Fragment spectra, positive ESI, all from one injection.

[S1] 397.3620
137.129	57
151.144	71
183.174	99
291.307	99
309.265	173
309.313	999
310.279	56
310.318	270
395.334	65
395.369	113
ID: Tentative formulas, best first: C25H49O3+ (38% of fragment height). It comes off at 533 s.

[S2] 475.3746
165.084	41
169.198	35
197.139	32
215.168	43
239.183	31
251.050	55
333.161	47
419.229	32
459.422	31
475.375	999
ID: Tentative composition C28H52NaO4+. This ion alone may not settle the call. It comes off at 540 s.

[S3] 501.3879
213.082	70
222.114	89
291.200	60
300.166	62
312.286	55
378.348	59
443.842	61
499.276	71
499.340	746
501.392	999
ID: Tentative composition C30H54NaO4+. This ion alone may not settle the call. It comes off at 545 s.

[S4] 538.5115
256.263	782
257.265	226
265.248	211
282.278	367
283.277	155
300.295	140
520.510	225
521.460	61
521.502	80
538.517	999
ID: Tentative formulas, best first: C34H68NO3+ (47% of fragment height). It comes off at 554 s.

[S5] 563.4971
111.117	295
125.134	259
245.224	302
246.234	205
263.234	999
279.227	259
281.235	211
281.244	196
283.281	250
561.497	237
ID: Tentative composition C36H67O4+. This scan alone may not settle the call. It comes off at 554 s.

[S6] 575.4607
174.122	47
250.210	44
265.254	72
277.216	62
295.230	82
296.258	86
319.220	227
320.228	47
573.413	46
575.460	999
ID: By mass alone: 174.122 C7H16N3O2+. It comes off at 566 s.

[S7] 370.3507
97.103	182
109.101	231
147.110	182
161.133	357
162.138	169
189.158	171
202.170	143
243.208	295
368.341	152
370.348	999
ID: By mass alone: 97.103 C7H13+. It comes off at 575 s.

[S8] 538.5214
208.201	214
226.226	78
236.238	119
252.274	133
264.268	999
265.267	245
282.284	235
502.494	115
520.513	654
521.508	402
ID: A weak lead: Cer 34:1;O2, C34H67NO3, [M+H]+. This scan alone may not settle the call. (p = 0.69). It comes off at 591 s.
Peak formulas, by exact mass: 520.513 C34H66NO2+ loss of H2O; 502.494 C34H64NO+ loss of 2 H2O; 264.268 C18H34N+; 236.238 C16H30N+

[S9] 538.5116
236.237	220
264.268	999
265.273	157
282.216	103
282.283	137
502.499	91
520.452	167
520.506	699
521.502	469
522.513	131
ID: A weak lead: Cer 34:1;O2, C34H67NO3, [M+H]+. This scan alone may not settle the call. (p = 0.68). It comes off at 592 s.
Peak formulas, by exact mass: 520.506 C34H66NO2+ loss of H2O; 502.499 C34H64NO+ loss of 2 H2O; 264.268 C18H34N+; 236.237 C16H30N+

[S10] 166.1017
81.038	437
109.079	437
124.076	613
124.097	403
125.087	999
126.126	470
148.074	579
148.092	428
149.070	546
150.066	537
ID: Neutral losses: H2O to 148.092. It comes off at 596 s.

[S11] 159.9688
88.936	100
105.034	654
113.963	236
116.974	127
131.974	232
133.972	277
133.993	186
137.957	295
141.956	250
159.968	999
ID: Neutral losses: CO to 131.974, CH2O2 to 113.963. It comes off at 600 s.

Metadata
Source given for the study: environmental samples
Mass spectrometer: maXis
This injection: treatment: cadaver decomposition; material: soil swab near human cadaver; setting: temperate forest facility; method: reverse phase C18, positive ESI, maXis II
Dataset: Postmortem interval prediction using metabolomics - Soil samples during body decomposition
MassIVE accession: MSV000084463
